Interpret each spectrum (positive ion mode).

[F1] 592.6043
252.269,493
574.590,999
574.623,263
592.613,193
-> Tentative composition C39H78NO2+. Estimated probability 0.90. It comes off at 8.7 min.
Peaks:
252.269 C17H34N+
574.590 C39H76NO+

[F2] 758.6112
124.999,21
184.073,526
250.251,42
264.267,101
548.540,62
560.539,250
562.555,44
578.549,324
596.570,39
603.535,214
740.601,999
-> Neutral losses: H2O to 740.601, C6H12O6 to 578.549. Candidate ion formulas, none certain: C41H85NNaO9+ (100% of fragment height). It comes off at 6.9 min.

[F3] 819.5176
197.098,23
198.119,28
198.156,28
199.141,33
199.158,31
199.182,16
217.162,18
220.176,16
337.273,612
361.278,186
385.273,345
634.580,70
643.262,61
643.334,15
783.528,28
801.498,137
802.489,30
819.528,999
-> Tentative composition C46H76O10P+. This ion alone may not settle the call. Estimated probability 0.72. It comes off at 4.7 min.
Peaks:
337.273 C21H37O3+
385.273 C25H37O3+

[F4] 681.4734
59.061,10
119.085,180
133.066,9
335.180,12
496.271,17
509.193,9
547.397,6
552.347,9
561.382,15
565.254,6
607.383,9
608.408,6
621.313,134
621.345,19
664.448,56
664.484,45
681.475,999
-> Neutral losses: NH3 to 664.448. Small ions: 119.085 C9H11+, 59.061 C2H7N2+. It comes off at 6.2 min.

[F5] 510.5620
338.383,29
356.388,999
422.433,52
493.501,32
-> Candidate ion formulas, none certain: C34H72NO+ (55% of fragment height). It comes off at 10.7 min.

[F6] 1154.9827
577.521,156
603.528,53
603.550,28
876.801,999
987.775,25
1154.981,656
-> Likely the lipid HexCer 64:3;O3 (C70H133NO9, [M+Na]+). This ion alone may not settle the call. Estimated probability 0.72. It comes off at 10.6 min.

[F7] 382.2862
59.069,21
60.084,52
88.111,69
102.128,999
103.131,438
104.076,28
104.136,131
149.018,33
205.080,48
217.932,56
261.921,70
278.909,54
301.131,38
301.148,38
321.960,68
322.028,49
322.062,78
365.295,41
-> Small ions: 102.128 C6H16N+, 88.111 C5H14N+. It comes off at 11.2 min.

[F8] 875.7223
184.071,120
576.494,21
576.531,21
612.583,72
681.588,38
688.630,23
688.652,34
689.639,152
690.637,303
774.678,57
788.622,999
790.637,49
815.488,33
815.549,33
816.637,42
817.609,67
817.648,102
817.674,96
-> Tentative composition C49H100N2O8P+. It comes off at 7.4 min.

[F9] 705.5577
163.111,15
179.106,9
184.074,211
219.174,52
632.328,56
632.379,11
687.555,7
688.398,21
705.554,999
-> A weak lead: SM 33:1;O3, C38H77N2O7P, [M+H]+. Estimated probability 0.76. It comes off at 5.2 min.
Peaks:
163.111 C11H15O+
179.106 C11H15O2+
184.074 C5H15NO4P+
219.174 C15H23O+
705.554 C38H78N2O7P+ precursor

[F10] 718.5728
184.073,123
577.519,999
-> A weak lead: PC O-32:1, C40H80NO7P, [M+H]+. This scan alone may not settle the call. Estimated probability 0.67. It comes off at 7.0 min.
Peaks:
184.073 C5H15NO4P+
577.519 C37H69O4+

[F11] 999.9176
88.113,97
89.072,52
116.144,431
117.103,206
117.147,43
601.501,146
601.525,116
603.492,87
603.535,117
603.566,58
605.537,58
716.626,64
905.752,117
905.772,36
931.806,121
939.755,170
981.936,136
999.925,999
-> Small ions: 117.103 C5H13N2O+, 116.144 C7H18N+. It comes off at 10.5 min.

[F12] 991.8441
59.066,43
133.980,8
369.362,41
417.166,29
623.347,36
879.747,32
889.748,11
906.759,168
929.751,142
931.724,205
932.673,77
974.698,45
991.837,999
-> Composition C63H111N2O6+; not identified further. This ion alone may not settle the call. It comes off at 10.4 min.

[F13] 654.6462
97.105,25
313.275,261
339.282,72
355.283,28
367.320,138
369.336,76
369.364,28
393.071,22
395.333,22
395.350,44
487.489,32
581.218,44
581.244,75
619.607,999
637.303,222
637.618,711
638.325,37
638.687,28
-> Neutral losses: NH3 to 637.618, H2O + NH3 to 619.607. It comes off at 9.3 min.

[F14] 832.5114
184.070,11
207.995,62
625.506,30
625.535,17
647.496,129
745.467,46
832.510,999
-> Composition C44H76NNaO10P+; not identified further. It comes off at 5.5 min.

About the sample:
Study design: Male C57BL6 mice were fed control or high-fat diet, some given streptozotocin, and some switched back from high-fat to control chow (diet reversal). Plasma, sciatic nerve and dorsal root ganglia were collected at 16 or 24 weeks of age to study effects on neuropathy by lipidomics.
Run type: pooled QC
Title: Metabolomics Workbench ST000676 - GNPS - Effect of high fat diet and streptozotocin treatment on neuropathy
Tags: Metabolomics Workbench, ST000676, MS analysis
